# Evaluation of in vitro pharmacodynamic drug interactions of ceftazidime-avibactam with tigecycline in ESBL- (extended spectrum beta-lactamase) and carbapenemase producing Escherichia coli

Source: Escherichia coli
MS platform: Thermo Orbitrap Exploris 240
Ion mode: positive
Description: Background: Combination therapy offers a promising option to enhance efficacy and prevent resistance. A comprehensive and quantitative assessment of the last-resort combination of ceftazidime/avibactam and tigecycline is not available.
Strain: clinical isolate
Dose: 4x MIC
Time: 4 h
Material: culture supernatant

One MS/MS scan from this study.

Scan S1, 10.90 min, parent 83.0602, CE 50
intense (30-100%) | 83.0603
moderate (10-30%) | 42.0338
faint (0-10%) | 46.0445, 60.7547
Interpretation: Composition C4H7N2+; not identified further. (p = 0.99).
Fragment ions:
  83.0603 precursor
  42.0338 C2H4N+
